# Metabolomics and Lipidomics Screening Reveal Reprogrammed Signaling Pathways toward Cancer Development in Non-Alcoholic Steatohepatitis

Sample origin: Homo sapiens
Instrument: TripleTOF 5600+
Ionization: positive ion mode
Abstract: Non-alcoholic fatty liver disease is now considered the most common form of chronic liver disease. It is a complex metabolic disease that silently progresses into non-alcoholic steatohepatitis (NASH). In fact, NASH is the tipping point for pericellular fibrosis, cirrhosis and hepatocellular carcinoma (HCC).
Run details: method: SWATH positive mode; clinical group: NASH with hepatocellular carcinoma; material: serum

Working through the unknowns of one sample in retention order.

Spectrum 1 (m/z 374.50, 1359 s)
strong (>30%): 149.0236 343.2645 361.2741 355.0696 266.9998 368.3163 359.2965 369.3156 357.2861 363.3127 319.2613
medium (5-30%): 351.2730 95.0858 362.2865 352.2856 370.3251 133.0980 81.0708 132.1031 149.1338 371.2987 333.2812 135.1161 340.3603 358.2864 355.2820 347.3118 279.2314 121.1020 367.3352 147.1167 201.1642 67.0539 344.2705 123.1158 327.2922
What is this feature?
Reads as siloxane background ion. This scan alone may not settle the call. Estimated probability 0.93.

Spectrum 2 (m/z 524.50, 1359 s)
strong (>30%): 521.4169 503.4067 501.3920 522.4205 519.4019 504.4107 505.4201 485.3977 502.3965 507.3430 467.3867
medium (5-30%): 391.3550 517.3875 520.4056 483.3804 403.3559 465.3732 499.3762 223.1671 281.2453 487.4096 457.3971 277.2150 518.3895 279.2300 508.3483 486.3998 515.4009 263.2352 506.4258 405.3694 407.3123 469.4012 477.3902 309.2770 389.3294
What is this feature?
Reads as siloxane background ion. This scan alone may not settle the call. Estimated probability 0.93.

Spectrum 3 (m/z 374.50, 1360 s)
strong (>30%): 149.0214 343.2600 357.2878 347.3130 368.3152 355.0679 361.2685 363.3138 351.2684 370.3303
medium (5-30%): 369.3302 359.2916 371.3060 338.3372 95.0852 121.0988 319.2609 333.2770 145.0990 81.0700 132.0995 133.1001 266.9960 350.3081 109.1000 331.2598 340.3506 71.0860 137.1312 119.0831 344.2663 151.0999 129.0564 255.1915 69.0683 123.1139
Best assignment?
Reads as siloxane background ion. This scan alone may not settle the call. Estimated probability 0.93.

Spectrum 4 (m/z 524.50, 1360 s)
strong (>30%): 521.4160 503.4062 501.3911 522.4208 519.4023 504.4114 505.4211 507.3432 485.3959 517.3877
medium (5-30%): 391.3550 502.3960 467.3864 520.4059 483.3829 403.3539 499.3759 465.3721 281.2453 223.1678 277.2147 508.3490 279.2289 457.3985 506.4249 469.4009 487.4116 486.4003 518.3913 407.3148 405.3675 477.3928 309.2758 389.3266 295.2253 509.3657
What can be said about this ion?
Reads as siloxane background ion. This scan alone may not settle the call. Estimated probability 0.93.

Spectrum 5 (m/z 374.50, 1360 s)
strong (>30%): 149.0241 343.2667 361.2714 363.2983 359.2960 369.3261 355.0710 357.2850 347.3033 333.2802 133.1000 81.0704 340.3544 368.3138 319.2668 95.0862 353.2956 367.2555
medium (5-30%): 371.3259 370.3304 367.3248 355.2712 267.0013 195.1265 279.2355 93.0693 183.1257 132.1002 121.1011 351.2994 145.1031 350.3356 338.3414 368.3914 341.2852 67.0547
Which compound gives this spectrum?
Reads as siloxane background ion. This scan alone may not settle the call. Estimated probability 0.93.

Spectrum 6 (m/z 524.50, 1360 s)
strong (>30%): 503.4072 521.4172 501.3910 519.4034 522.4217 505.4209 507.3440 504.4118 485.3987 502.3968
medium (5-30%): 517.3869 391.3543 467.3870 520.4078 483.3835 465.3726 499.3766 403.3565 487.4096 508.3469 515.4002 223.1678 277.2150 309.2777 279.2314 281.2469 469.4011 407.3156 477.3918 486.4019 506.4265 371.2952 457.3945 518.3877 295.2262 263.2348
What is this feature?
Reads as siloxane background ion. This scan alone may not settle the call. Estimated probability 0.93.

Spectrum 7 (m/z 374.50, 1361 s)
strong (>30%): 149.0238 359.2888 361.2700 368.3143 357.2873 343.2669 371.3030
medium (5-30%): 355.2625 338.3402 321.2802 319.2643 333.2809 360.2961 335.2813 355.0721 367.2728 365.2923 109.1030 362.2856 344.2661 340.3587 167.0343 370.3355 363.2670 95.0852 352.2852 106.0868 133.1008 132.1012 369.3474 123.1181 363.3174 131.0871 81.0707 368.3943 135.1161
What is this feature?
Reads as siloxane background ion. This scan alone may not settle the call. Estimated probability 0.93.

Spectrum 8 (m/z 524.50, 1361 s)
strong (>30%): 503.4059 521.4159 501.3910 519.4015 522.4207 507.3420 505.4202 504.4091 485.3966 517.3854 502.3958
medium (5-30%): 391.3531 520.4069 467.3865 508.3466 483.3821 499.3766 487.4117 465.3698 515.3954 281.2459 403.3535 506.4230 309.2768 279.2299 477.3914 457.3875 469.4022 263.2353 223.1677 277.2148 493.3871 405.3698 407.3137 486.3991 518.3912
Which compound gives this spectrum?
Reads as siloxane background ion. This scan alone may not settle the call. Estimated probability 0.93.

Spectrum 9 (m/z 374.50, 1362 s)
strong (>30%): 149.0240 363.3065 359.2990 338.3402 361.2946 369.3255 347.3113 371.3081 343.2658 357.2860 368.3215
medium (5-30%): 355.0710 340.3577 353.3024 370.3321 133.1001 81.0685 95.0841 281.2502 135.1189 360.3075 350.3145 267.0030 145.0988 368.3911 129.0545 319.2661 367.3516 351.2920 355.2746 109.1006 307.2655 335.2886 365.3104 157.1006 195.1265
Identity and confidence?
Reads as siloxane background ion. This scan alone may not settle the call. Estimated probability 0.93.

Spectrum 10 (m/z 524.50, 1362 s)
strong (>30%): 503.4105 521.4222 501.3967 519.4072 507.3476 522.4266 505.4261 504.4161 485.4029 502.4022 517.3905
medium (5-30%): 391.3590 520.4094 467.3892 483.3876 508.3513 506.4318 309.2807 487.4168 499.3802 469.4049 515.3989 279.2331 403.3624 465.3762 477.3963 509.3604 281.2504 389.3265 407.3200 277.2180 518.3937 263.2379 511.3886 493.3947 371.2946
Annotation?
Reads as siloxane background ion. This scan alone may not settle the call. Estimated probability 0.93.

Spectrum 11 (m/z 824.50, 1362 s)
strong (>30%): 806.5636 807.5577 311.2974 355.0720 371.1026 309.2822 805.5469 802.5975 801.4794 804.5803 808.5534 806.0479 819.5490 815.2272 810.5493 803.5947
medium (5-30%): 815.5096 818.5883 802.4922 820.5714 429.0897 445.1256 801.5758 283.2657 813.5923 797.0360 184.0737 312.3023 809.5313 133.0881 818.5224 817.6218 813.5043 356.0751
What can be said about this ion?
Reads as siloxane background ion. This scan alone may not settle the call. Estimated probability 0.93.

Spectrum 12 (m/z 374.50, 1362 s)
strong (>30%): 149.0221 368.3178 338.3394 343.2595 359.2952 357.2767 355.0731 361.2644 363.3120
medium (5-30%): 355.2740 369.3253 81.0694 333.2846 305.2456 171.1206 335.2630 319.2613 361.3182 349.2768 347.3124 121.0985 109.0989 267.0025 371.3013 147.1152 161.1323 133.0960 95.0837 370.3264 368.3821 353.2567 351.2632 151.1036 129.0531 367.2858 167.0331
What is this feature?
Reads as siloxane background ion. This scan alone may not settle the call. Estimated probability 0.93.

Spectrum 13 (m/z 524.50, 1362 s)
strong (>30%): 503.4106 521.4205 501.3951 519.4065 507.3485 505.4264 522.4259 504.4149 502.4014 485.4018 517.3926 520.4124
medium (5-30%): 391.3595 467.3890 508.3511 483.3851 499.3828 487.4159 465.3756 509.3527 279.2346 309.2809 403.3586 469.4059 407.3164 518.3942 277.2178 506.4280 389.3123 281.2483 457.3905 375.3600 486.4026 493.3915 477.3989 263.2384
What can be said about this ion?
Reads as siloxane background ion. This scan alone may not settle the call. Estimated probability 0.93.

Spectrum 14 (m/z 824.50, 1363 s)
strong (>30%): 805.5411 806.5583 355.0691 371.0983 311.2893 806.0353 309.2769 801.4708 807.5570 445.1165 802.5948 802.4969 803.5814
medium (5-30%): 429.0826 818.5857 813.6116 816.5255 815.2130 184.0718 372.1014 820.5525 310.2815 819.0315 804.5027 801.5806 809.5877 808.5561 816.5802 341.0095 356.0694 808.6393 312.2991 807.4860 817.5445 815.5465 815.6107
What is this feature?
Reads as siloxane background ion. This scan alone may not settle the call. Estimated probability 0.93.

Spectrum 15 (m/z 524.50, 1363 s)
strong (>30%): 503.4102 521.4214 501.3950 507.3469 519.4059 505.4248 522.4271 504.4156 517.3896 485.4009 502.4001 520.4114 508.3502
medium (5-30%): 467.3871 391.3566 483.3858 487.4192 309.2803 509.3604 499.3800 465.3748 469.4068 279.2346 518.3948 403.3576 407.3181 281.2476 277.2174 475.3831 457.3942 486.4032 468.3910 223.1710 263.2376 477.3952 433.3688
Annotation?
Reads as siloxane background ion. This scan alone may not settle the call. Estimated probability 0.93.

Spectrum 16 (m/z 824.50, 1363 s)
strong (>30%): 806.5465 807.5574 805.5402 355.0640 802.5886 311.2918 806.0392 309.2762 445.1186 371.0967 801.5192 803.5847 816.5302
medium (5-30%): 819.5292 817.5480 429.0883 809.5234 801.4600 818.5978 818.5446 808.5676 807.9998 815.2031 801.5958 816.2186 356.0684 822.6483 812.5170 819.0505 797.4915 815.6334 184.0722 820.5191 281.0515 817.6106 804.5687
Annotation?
Reads as siloxane background ion. This scan alone may not settle the call. Estimated probability 0.93.
